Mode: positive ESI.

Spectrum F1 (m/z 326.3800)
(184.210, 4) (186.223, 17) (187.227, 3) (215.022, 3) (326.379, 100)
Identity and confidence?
Likely Didecyl-dimethylammonium, CCCCCCCCCC[N+](C)(C)CCCCCCCCCC or a close isomer (C22H48N, [M]+). Class: Organonitrogen compounds. Confidence 0.83. RT 7.8 min.
Ranked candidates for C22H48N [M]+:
  Didecyl-dimethylammonium, CCCCCCCCCC[N+](C)(C)CCCCCCCCCC (0.50)
  decyl-dimethyl-(8-methylnonyl)azanium, CCCCCCCCCC[N+](C)(C)CCCCCCCC(C)C (0.04)
  none of these (0.46)
Peak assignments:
  186.223 = C12H28N+
  326.379 = C22H48N+ (precursor)

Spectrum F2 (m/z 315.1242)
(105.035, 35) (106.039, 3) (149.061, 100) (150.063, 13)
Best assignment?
Likely Diethylene glycol dibenzoate, O=C(OCCOCCOC(=O)c1ccccc1)c1ccccc1 or a close isomer (C18H18O5, [M+H]+). Confidence 0.89. RT 7.8 min.
Ranked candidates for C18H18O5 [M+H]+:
  Diethylene glycol dibenzoate, O=C(OCCOCCOC(=O)c1ccccc1)c1ccccc1 (0.45)
  none of these (0.55)
Peak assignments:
  105.035 = C7H5O+
  149.061 = C9H9O2+

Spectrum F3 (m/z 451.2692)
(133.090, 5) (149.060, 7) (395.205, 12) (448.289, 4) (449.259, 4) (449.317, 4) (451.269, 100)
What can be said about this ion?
Ion C23H40NaO7+, likely [M+Na]+ of C23H40O7; structure open. This ion alone may not settle the call. Confidence 0.76. RT 7.8 min.
Peak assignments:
  149.060 = C9H9O2+
  395.205 = C19H32NaO7+ loss of C4H8
  451.269 = C23H40NaO7+ (precursor)

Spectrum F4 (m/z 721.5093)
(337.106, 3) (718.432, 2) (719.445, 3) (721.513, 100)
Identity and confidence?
Tentative composition C36H74NaO12+. This ion alone may not settle the call. RT 7.9 min.

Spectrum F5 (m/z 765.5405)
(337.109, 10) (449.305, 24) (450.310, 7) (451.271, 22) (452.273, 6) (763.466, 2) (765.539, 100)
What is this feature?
Tentative composition C42H79NaO8P+. This ion alone may not settle the call. RT 7.9 min.

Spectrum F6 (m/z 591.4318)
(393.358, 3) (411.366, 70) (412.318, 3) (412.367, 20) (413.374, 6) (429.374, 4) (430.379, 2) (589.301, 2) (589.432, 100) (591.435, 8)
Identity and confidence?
The ion is C35H59O7+. This scan alone may not settle the call. RT 8.0 min.

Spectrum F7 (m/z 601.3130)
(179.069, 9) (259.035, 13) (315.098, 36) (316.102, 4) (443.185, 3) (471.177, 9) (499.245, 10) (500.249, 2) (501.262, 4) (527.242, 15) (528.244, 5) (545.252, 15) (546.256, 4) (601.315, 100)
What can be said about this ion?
Ion C28H51NaO10P+, likely [M+Na]+ of C28H51O10P; structure open. This scan alone may not settle the call. Confidence 0.77. RT 8.2 min.
Peak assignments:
  471.177 = C20H33NaO9P+
  527.242 = C24H41NaO9P+ loss of C4H10O
  545.252 = C24H43NaO10P+ loss of C4H8
  601.315 = C28H51NaO10P+ (precursor)

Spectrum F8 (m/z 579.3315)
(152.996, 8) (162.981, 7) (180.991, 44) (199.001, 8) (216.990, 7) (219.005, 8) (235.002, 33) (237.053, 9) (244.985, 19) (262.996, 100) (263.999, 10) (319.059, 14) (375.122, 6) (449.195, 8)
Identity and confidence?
Ion C28H52O10P+, likely [M+H]+ of C28H51O10P; structure open. This scan alone may not settle the call. Confidence 0.77. RT 8.2 min.
Ranked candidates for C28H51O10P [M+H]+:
  CCCCOC(=O)CC(C(=O)OCCCC)P(=O)(OCCCC)C(CC(=O)OCCCC)C(=O)OCCCC (in silico) (0.13)
  none of these (0.87)
Peak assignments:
  152.996 = C3H6O5P+
  162.981 = C4H4O5P+
  180.991 = C4H6O6P+
  216.990 = C7H6O6P+
  219.005 = C7H8O6P+
  244.985 = C8H6O7P+
  449.195 = C20H34O9P+

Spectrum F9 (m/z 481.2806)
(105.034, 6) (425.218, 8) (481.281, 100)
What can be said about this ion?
Tentative composition C32H37N2O2+. This scan alone may not settle the call. RT 8.2 min.

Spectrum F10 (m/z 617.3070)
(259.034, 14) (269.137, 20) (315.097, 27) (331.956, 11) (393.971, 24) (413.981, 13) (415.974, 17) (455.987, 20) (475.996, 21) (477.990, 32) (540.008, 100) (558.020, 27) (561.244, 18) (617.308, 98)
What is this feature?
Tentative composition C28H51NaO11P+. Much of the strong signal is not assigned to this ion. RT 8.3 min.

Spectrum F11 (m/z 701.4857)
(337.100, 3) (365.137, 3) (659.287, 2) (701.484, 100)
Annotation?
Tentative composition C36H70NaO11+. This scan alone may not settle the call. RT 8.4 min.

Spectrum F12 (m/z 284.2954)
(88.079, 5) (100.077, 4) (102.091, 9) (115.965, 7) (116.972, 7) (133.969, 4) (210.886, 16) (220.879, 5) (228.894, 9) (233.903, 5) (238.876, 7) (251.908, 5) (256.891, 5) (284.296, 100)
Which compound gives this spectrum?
Reads as inorganic or metal-containing ion. Confidence 0.80. RT 8.4 min.

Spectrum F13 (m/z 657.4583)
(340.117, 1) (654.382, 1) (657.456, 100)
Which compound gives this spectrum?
The ion is C34H66NaO10+. This scan alone may not settle the call. RT 8.5 min.

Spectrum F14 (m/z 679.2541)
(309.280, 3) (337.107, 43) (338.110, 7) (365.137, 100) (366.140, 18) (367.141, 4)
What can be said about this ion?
Ranked ion formulas (unconfirmed): C40H39O10+ 0.12. RT 8.5 min.

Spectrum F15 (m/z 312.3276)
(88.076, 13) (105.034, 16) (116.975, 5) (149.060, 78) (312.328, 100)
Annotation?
The ion is C20H42NO+. This scan alone may not settle the call. RT 8.9 min.

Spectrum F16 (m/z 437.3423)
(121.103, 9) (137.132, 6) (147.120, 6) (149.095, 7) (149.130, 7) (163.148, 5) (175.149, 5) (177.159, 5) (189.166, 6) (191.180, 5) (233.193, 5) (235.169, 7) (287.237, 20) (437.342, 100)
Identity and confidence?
Ion C30H45O2+, likely [M+H]+ of C30H44O2; structure open. This scan alone may not settle the call. Confidence 0.77. RT 8.9 min.
Ranked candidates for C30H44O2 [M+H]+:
  CC1CCC2(C)CCC3(C)C(=CC(=O)C4C5(C)C=CC(=O)C(C)(C)C5CCC43C)C2C1C (in silico) (0.09)
  CC1(C)CCC2(C)CCC3(C)C(=CC(=O)C4C5(C)C=CC(=O)C(C)(C)C5CCC43C)C2C1 (in silico) (0.09)
  none of these (0.82)
Peak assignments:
  121.103 = C9H13+
  137.132 = C10H17+
  149.095 = C10H13O+
  163.148 = C12H19+
  175.149 = C13H19+
  189.166 = C14H21+
  191.180 = C14H23+
  233.193 = C16H25O+
  235.169 = C15H23O2+
  287.237 = C20H31O+
  437.342 = C30H45O2+ (precursor)

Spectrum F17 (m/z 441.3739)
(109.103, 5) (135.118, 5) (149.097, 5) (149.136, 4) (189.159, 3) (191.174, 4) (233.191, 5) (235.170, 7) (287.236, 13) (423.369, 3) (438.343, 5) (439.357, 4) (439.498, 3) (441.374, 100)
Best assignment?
Tentative composition C30H49O2+. This scan alone may not settle the call. Confidence 0.86. RT 8.9 min.
Ranked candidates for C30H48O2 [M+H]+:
  11-oxo-alpha-amyrin, CC1CCC2(C)CCC3(C)C(=CC(=O)C4C5(C)CCC(O)C(C)(C)C5CCC43C)C2C1C (0.12)
  11-oxo-beta-amyrin, CC1(C)CCC2(C)CCC3(C)C(=CC(=O)C4C5(C)CCC(O)C(C)(C)C5CCC43C)C2C1 (0.10)
  none of these (0.78)
Peak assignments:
  109.103 = C8H13+
  135.118 = C10H15+
  149.097 = C10H13O+
  233.191 = C16H25O+
  235.170 = C15H23O2+
  287.236 = C20H31O+
  441.374 = C30H49O2+ (precursor)

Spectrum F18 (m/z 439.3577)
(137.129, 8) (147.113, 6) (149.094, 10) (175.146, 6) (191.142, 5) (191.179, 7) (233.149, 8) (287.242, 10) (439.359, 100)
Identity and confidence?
The ion is C30H47O2+. This scan alone may not settle the call. RT 9.1 min.

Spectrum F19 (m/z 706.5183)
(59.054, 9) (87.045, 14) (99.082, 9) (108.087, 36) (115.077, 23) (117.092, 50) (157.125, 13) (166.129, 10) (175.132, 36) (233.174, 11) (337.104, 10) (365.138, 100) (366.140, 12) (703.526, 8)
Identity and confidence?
Tentative composition C41H73NO6P+. This ion alone may not settle the call. RT 9.2 min.

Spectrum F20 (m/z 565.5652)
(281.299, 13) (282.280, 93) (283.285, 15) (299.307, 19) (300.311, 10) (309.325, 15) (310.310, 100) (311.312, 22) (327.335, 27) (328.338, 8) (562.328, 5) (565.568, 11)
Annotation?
Likely N-[2-(hexadecanoylamino)ethyl]octadecanamide, CCCCCCCCCCCCCCCCCC(=O)NCCNC(=O)CCCCCCCCCCCCCCC or a close isomer (C36H72N2O2, [M+H]+). Class: Fatty Acyls. Confidence 0.73. RT 9.2 min.
Ranked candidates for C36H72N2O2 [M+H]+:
  N-[2-(hexadecanoylamino)ethyl]octadecanamide, CCCCCCCCCCCCCCCCCC(=O)NCCNC(=O)CCCCCCCCCCCCCCC (0.73)
  none of these (0.27)
Peak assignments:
  282.280 = C18H36NO+
  299.307 = C18H39N2O+
  309.325 = C20H41N2+
  310.310 = C20H40NO+
  327.335 = C20H43N2O+
  565.568 = C36H73N2O2+ (precursor)

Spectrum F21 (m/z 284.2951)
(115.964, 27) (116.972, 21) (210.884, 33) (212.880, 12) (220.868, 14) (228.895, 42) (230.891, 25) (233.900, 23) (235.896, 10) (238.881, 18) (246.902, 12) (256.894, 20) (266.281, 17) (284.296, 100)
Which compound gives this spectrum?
Reads as inorganic or metal-containing ion. Confidence 0.80. RT 9.3 min.

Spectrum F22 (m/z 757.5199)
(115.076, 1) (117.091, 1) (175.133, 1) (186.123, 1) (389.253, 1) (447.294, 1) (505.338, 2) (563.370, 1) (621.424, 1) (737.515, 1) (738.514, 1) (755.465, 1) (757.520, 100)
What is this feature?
Tentative composition C42H75N2NaO6P+. This ion alone may not settle the call. Confidence 0.78. RT 9.4 min.
Peak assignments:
  115.076 = C6H11O2+
  117.091 = C6H13O2+
  175.133 = C9H19O3+
  757.520 = C42H75N2NaO6P+ (precursor)

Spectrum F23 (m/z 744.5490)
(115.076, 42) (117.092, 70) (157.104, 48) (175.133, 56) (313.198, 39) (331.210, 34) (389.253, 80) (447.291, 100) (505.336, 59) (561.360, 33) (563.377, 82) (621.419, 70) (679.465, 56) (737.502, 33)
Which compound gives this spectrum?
Tentative composition C41H79NO8P+. This scan alone may not settle the call. Confidence 0.59. RT 9.4 min.
Peak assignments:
  115.076 = C6H11O2+
  117.092 = C6H13O2+
  175.133 = C9H19O3+
  313.198 = C24H25+
  561.360 = C29H54O8P+
  563.377 = C29H56O8P+

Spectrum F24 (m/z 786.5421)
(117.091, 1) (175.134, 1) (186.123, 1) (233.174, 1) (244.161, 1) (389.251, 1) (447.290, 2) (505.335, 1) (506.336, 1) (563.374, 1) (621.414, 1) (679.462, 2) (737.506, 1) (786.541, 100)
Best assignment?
Probably PC O-36:6, C44H78NO7P, as [M+Na]+. This ion alone may not settle the call. Confidence 0.73. RT 9.6 min.
Peak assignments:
  117.091 = C6H13O2+
  175.134 = C9H19O3+
  233.174 = C12H25O4+
  786.541 = C44H78NNaO7P+ (precursor)

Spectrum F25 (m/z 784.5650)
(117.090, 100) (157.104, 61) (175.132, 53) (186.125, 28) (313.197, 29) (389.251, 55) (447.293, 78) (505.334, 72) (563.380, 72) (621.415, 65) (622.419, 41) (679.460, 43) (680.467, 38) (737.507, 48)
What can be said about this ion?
[M]+ of C44H83NO6PS; a weak lead is arachidonoyl monothiophosphatidylcholine, CCCCCC=CCC=CCC=CCC=CCCCC(=O)SC(COCCCCCCCCCCCCCCCC)COP(=O)(O)OCC[N+](C)(C)C or something close to it. This scan alone may not settle the call. Confidence 0.51. RT 9.6 min.
Ranked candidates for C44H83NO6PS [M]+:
  arachidonoyl monothiophosphatidylcholine, CCCCCC=CCC=CCC=CCC=CCCCC(=O)SC(COCCCCCCCCCCCCCCCC)COP(=O)(O)OCC[N+](C)(C)C (0.51)
  none of these (0.49)
Peak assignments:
  117.090 = C6H13O2+
  157.104 = C9H17S+
  175.132 = C9H19O3+
  447.293 = C27H43O3S+

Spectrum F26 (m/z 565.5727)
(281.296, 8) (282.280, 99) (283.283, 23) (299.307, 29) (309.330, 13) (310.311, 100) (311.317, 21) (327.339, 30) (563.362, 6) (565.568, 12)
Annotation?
[M+H]+ of C36H72N2O2; a weak lead is N-[2-(hexadecanoylamino)ethyl]octadecanamide, CCCCCCCCCCCCCCCCCC(=O)NCCNC(=O)CCCCCCCCCCCCCCC or something close to it. This scan alone may not settle the call. Confidence 0.67. RT 9.7 min.
Ranked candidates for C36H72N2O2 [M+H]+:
  N-[2-(hexadecanoylamino)ethyl]octadecanamide, CCCCCCCCCCCCCCCCCC(=O)NCCNC(=O)CCCCCCCCCCCCCCC (0.67)
  none of these (0.33)
Peak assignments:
  281.296 = C18H37N2+
  282.280 = C18H36NO+
  299.307 = C18H39N2O+
  309.330 = C20H41N2+
  310.311 = C20H40NO+
  327.339 = C20H43N2O+
  565.568 = C36H73N2O2+ (precursor)

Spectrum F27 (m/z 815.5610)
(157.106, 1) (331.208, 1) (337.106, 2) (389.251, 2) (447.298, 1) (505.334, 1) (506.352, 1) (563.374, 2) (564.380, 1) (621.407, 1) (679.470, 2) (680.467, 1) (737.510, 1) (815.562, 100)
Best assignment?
Tentative composition C46H81NaO8P+. This ion alone may not settle the call. Confidence 0.71. RT 9.7 min.
Peak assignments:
  737.510 = C40H75NaO8P+ loss of C6H6
  815.562 = C46H81NaO8P+ (precursor)

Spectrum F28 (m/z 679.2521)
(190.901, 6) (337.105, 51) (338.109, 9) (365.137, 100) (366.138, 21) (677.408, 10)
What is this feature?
Ranked ion formulas (unconfirmed): C40H39O10+ 0.21. RT 9.9 min.

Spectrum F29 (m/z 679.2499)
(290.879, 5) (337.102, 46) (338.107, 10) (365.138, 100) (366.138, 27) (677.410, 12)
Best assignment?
Ranked ion formulas (unconfirmed): C29H43O18+ 0.13; C40H39O10+ 0.10. RT 10.5 min.

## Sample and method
Source: Homo sapiens
Mass spectrometer: maXis
Preparation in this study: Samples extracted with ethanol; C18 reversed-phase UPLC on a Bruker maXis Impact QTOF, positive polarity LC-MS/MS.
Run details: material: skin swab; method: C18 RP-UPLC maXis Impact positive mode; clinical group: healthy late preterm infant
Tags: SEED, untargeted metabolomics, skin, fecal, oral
